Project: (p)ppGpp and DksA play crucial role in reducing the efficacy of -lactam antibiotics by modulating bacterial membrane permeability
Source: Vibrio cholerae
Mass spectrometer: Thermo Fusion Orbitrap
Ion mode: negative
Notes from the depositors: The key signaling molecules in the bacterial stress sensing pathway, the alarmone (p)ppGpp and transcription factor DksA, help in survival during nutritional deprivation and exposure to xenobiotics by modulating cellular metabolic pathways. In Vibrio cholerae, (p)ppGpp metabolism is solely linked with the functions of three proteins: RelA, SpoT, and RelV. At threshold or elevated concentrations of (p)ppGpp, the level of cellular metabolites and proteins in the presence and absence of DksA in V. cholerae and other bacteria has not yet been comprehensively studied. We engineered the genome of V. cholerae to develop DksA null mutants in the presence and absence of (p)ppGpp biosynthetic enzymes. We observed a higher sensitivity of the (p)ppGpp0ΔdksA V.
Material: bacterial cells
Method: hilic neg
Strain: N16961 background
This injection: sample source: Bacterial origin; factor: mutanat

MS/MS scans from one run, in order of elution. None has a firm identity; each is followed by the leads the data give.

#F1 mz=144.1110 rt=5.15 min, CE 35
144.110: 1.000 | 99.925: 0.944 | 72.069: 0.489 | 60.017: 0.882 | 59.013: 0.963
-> Composition C8H15O2-; not identified further. The selected precursor is its M+1 isotope peak.

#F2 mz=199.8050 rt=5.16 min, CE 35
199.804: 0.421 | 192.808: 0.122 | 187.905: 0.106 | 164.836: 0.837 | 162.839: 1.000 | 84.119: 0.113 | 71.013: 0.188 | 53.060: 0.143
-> Likely inorganic or metal-containing ion.

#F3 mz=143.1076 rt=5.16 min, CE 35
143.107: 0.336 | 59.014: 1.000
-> Ion C8H15O2-, likely [M-H]- of C8H16O2; structure open.
Chance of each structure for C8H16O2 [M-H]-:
  Hexyl acetate, CCCCCCOC(C)=O: 25%
  not listed: 75%
Annotated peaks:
  59.014 = C2H3O2- (C6H12 lost)
  143.107 = C8H15O2- (precursor)
